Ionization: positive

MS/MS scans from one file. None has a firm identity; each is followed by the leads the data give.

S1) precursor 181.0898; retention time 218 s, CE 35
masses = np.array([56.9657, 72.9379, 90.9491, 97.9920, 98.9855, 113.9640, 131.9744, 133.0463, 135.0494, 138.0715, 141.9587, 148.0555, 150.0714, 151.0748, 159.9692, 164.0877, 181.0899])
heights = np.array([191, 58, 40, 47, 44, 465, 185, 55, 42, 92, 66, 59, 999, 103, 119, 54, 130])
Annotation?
Likely calcium adduct ion: CaC9H17O+.

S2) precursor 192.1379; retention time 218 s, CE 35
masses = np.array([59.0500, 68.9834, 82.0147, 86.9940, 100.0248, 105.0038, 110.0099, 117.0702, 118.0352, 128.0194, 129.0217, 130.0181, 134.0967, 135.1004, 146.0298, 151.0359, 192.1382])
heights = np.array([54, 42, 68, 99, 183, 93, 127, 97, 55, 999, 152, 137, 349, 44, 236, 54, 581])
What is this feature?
By mass alone: 134.0967 C9H12N+, 117.0702 C9H9+.

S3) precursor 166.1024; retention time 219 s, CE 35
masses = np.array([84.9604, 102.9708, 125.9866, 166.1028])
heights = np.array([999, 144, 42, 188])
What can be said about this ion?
Likely calcium adduct ion: CaC9H18+.

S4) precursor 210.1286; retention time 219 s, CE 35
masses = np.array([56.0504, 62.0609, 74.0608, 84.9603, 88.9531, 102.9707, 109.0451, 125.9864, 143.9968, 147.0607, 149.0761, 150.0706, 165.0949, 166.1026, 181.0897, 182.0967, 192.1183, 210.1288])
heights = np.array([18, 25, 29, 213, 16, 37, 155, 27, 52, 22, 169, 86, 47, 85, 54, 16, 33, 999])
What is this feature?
Best ion formula, uncertain: C12H17FNO+. The call may need more than this one scan.
Annotated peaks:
m/z 56.0504 C3H6N+ (C9H11FO lost)
m/z 62.0609 C2H8NO+ (C10H9F lost)
m/z 74.0608 C3H8NO+ (C9H9F lost)
m/z 109.0451 C7H6F+ (C5H11NO lost)
m/z 147.0607 C10H8F+ (C2H9NO lost)
m/z 149.0761 C10H10F+ (C2H7NO lost)
m/z 150.0706 C9H9FN+ (C3H8O lost)
m/z 165.0949 C10H12FN+•
m/z 166.1026 C10H13FN+ (C2H4O lost)
m/z 181.0897 C10H12FNO+•
m/z 182.0967 C10H13FNO+ (C2H4 lost)
m/z 192.1183 C12H15FN+ (H2O lost)
m/z 210.1288 precursor
Structure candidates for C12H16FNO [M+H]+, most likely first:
[(3S,4R)-4-(4-fluorophenyl)piperidin-3-yl]methanol, OCC1CNCCC1c1ccc(F)cc1 (0.12)
not listed (0.88)

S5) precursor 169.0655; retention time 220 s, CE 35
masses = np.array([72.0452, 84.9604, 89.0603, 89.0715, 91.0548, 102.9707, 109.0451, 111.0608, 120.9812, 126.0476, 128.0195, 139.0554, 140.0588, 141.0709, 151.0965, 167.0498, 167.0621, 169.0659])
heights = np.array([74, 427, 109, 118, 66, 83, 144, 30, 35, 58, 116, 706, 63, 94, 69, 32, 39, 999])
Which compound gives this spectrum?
Precursor loses CO to 141.0709, CH2O to 139.0554, C2H4O2 to 109.0451.

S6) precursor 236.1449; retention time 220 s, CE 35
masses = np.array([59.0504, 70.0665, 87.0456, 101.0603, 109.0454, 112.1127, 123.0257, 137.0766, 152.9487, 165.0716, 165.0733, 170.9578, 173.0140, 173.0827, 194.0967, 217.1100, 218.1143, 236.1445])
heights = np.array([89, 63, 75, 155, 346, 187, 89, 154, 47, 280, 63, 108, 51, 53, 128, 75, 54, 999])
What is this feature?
Ion C14H19FNO+, likely [M+H]+ of C14H18FNO; structure open. Class: Organooxygen compounds.
Annotated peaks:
m/z 109.0454 C7H6F+ (C7H13NO lost)
m/z 112.1127 C7H14N+ (C7H5FO lost)
m/z 137.0766 C9H10F+ (C5H9NO lost)
m/z 165.0716 C10H10FO+ (C4H9N lost)
m/z 194.0967 C11H13FNO+ (C3H6 lost)
m/z 236.1445 precursor
Structure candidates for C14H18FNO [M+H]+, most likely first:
1-(4-fluorophenyl)-2-pyrrolidin-1-ylbutan-1-one, CCC(C(=O)c1ccc(F)cc1)N1CCCC1 (0.45)
not listed (0.55)

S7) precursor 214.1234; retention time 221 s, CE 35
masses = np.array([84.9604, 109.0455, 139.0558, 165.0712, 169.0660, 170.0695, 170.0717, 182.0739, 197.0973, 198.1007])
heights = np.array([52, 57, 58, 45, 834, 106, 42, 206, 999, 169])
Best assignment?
Precursor loses NH3 to 197.0973, C2H7N to 169.0660.

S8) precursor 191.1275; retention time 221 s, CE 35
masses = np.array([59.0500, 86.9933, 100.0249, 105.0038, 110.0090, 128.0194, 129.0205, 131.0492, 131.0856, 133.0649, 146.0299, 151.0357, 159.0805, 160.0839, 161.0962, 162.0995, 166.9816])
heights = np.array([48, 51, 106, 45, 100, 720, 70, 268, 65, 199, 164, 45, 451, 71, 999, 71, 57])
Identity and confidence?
Best ion formula, uncertain: C9H19O4+. The call may need more than this one scan. Much of the strong signal is not assigned to this ion.

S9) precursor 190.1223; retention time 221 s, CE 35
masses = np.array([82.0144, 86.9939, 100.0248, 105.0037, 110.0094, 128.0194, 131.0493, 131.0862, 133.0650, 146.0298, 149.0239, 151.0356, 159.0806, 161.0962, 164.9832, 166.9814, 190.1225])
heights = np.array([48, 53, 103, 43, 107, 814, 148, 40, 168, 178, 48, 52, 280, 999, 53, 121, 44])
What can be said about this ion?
Precursor loses CH5N to 159.0806, C3H9N to 131.0493.

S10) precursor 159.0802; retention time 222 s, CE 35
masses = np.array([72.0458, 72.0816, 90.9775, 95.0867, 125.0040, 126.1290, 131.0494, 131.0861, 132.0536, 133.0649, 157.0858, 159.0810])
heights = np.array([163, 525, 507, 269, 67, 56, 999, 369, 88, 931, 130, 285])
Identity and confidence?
Ion formula C11H11O+; adduct and structure open.
Annotated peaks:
m/z 131.0494 C9H7O+ (C2H4 lost)
m/z 131.0861 C10H11+ (CO lost)
m/z 133.0649 C9H9O+ (C2H2 lost)
m/z 159.0810 precursor
Structure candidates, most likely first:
Ethyl cinnamate, CCOC(=O)C=Cc1ccccc1 as [M+H-H2O]+ (0.27)
6-prop-2-enyl-1-benzofuran, C=CCc1ccc2ccoc2c1 as [M+H]+ (0.05)
not listed (0.68)

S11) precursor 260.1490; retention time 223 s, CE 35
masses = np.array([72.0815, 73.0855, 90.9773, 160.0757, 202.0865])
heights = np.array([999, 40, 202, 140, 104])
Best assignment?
Best ion formula, uncertain: C12H22NO5+. Class: Carboxylic acids and derivatives.
Annotated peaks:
m/z 72.0815 C4H10N+ (C8H12O5 lost)
m/z 160.0757 C10H10NO+ (C2H12O4 lost)

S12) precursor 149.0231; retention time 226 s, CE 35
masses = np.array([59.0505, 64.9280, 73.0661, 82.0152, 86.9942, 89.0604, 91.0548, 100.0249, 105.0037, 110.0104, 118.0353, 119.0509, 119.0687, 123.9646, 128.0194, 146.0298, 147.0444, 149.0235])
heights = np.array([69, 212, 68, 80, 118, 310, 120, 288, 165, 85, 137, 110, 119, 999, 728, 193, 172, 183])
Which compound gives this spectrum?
Best ion formula, uncertain: C8H5O3+. The call may need more than this one scan. Much of the strong signal is not assigned to this ion.

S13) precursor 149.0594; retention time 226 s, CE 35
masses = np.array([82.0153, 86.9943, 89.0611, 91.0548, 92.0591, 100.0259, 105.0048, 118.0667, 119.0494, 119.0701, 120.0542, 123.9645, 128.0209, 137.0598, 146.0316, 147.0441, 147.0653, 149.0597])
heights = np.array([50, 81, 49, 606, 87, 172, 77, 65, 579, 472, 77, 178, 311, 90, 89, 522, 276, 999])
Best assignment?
Precursor loses CH2O to 119.0494.

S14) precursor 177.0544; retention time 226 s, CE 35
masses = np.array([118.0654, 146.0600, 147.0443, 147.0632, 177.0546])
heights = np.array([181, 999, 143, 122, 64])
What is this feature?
Precursor loses CH2O to 147.0443.

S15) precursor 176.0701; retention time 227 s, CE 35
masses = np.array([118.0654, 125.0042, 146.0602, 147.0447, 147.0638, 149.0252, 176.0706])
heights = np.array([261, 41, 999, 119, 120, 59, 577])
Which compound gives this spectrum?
Best ion formula, uncertain: C10H10NO2+.
Annotated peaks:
m/z 118.0654 C8H8N+ (C2H2O2 lost)
m/z 146.0602 C9H8NO+ (CH2O lost)
m/z 147.0447 C9H7O2+ (CH3N lost)
m/z 176.0706 precursor
